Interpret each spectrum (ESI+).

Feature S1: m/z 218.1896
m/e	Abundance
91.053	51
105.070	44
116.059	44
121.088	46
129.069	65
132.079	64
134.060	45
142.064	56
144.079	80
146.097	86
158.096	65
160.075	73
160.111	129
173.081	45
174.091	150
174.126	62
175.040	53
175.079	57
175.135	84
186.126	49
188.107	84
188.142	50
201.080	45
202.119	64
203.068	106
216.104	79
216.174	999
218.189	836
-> The ion is C15H24N+. tR 4.7 min.

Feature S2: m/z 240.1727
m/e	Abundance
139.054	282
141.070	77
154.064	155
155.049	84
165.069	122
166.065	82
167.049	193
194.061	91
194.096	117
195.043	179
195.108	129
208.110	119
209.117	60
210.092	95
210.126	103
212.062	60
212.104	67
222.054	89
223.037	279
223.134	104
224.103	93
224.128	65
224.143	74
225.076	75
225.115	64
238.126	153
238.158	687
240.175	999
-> No confident formula. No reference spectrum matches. tR 4.8 min.

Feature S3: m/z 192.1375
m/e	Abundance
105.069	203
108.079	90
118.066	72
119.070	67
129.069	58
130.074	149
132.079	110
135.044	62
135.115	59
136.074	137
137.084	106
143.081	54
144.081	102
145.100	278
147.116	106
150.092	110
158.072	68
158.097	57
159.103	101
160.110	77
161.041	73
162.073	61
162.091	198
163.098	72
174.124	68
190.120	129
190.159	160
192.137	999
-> The ion is C12H18NO+. A better scan would help confirm this. tR 4.8 min.

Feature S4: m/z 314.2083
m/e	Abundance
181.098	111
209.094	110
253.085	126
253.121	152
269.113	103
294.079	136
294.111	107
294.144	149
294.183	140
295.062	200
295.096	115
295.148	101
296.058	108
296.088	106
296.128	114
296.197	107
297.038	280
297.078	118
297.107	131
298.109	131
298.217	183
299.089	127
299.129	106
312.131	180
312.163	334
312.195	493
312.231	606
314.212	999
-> Neutral losses: H2O to 296.197. No confident formula. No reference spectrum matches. tR 4.8 min.

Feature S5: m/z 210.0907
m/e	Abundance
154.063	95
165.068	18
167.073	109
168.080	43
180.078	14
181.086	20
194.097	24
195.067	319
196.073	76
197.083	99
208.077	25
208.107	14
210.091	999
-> C14H12NO+; most likely C14H11NO as [M+H]+. No structure assigned. (p = 0.71). tR 4.9 min.
Ranked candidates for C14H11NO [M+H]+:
  10-Methyl-9(10H)-acridone, Cn1c2ccccc2c(=O)c2ccccc21, p=0.38
  not listed, p=0.62
Peaks:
  210.091 precursor
  197.083 C13H11NO+•
  195.067 C13H9NO+•
  168.080 C12H10N+ loss of C2H2O
  167.073 C12H9N+•

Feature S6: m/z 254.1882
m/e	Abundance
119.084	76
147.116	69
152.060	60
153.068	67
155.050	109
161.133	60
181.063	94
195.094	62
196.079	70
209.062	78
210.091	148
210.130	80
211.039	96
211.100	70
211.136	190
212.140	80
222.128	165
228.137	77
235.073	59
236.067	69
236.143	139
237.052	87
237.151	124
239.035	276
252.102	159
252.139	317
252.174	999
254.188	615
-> Fragments with one fitting formula: 161.133 C12H17+. No confident formula. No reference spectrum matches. tR 4.9 min.

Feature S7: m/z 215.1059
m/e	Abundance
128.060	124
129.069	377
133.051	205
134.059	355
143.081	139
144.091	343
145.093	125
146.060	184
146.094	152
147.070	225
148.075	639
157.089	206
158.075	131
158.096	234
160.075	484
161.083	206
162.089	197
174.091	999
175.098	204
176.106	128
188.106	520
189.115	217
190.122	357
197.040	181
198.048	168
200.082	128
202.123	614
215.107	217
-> Fragments with one fitting formula: 158.096 C11H12N+. No confident formula. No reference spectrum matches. tR 4.9 min.

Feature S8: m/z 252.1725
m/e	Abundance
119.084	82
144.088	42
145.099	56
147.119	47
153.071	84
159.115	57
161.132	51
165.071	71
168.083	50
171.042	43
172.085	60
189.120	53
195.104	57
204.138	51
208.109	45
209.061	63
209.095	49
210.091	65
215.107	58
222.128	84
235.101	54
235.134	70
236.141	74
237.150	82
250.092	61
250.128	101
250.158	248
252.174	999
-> Fragments with one fitting formula: 161.132 C12H17+. No confident formula. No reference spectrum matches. tR 4.9 min.

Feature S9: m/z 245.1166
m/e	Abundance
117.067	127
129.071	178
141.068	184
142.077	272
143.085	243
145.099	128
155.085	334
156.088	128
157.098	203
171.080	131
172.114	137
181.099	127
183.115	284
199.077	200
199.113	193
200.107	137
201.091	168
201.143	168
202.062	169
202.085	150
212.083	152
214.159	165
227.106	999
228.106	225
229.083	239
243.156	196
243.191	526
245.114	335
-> The ion is C15H17O3+. tR 4.9 min.

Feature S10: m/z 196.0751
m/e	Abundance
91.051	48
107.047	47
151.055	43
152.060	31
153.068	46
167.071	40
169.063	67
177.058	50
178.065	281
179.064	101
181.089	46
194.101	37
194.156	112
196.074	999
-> C13H10NO+; most likely C13H9NO as [M+H]+. No structure assigned. tR 4.9 min.

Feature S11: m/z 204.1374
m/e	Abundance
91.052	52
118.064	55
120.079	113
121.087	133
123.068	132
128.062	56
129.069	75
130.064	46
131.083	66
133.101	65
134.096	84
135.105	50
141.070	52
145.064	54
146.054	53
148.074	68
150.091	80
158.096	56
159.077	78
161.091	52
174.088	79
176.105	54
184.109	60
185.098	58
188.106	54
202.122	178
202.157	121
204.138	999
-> Ion formula probably C13H18NO+. The call may need more than this one scan. tR 5.0 min.

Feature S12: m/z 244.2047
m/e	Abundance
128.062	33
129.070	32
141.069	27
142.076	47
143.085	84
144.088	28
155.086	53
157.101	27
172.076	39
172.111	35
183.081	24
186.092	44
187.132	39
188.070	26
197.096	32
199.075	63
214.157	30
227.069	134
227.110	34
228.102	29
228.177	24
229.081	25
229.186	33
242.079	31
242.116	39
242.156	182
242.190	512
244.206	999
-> Fragments with one fitting formula: 157.101 C12H13+, 143.085 C11H11+, 129.070 C10H9+. No confident formula. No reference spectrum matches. tR 5.0 min.

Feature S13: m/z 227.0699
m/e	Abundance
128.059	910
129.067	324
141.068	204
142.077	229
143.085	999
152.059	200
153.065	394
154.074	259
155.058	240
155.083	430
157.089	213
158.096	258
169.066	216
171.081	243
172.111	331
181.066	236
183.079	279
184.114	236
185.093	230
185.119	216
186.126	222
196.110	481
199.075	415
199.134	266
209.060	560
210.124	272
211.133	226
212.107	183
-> Neutral losses: H2O to 209.060, CO to 199.075. No confident formula. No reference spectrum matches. tR 5.0 min.

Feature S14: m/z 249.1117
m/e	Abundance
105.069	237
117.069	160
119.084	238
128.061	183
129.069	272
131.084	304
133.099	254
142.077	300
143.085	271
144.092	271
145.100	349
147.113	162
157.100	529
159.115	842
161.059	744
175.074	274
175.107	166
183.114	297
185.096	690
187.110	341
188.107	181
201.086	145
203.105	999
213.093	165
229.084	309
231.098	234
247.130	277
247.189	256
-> The ion is C14H17O4+. tR 5.0 min.

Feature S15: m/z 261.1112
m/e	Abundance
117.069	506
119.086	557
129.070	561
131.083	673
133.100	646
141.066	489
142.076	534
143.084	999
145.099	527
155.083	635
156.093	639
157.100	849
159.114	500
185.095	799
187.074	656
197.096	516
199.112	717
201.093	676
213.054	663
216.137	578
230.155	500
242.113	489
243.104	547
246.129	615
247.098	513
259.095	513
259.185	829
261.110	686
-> Ion formula probably C15H17O4+. tR 5.1 min.

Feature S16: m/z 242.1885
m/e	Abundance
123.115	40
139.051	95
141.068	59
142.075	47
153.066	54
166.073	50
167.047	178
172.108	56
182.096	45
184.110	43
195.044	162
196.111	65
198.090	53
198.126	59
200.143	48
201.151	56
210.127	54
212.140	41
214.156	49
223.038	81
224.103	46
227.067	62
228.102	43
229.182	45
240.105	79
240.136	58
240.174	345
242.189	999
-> Ion formula probably C15H25NNa+. Another ion of the same compound would help confirm this. tR 5.1 min.

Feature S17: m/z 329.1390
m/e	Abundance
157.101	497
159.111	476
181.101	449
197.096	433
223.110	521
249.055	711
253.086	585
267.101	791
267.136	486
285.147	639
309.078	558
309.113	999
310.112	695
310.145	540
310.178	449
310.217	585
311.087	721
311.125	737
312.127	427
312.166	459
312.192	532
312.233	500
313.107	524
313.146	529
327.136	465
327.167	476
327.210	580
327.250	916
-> Ion formula probably C19H21O5+. tR 5.1 min.

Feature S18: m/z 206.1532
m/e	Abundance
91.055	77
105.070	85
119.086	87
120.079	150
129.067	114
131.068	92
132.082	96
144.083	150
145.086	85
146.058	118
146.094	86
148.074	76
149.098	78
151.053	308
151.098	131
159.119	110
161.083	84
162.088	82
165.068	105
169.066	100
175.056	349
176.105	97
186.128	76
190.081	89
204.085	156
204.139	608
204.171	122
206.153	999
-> Ion formula probably C13H20NO+. The call may need more than this one scan. tR 5.2 min.

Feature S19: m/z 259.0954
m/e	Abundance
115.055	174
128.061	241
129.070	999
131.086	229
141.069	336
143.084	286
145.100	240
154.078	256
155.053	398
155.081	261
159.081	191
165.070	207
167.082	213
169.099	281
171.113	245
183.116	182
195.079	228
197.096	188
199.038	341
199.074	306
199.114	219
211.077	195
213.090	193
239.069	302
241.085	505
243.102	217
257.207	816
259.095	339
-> Ion formula probably C15H15O4+. tR 5.2 min.

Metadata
Source given for the study: food metagenome
Mass spectrometer: maXis
Preparation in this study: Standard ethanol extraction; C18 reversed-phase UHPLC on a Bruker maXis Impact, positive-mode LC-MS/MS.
Run details: material: black soil amendment; method: C18 RP-UHPLC, positive mode, maXis Impact; extract: ethanol
Project: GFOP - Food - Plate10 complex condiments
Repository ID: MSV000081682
